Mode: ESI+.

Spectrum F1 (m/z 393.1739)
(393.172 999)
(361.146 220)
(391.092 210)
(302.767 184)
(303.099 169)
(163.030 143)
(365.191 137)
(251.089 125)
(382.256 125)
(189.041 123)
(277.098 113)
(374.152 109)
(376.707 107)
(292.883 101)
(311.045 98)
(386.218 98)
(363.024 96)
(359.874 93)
Losses from the precursor: CH4O to 361.146. RT 1.8 min.

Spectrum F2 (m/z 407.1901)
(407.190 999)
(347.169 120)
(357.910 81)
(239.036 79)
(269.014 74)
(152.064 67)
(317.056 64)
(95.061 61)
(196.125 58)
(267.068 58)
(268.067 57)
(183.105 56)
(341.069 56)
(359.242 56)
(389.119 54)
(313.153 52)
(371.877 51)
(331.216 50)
Losses from the precursor: C2H4O2 to 347.169. Low-mass fragments fit 95.061 C5H7N2+. RT 2.2 min.

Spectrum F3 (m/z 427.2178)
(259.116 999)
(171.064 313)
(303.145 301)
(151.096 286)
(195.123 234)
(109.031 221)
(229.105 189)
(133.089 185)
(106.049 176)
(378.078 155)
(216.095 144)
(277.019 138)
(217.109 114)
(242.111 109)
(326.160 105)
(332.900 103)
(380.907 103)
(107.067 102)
Low-mass fragments fit 106.049 C3H8NO3+. RT 2.3 min.

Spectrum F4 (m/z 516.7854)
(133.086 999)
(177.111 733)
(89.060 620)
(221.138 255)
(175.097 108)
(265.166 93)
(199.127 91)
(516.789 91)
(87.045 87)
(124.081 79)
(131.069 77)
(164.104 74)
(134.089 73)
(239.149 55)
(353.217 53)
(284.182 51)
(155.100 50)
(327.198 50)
Low-mass fragments fit 89.060 C4H9O2+, 87.045 C4H7O2+. RT 3.5 min.

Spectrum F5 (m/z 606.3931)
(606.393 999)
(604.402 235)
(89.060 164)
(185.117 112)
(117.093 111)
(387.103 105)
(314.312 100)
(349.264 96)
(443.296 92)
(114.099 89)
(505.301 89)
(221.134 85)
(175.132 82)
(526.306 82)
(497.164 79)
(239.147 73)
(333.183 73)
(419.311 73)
Low-mass fragments fit 117.093 C6H13O2+, 89.060 C4H9O2+. RT 7.7 min.

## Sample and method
Species: Homo sapiens
Mass spectrometer: maXis
Preparation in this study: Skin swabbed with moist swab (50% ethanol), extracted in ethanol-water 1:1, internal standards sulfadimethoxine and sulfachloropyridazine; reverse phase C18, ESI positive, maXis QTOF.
Sample metadata: material: facial skin swab; extract: ethanol-water 1:1; method: C18 reverse phase, ESI positive, maXis; clinical group: healthy
Project: Shiseido skin samples
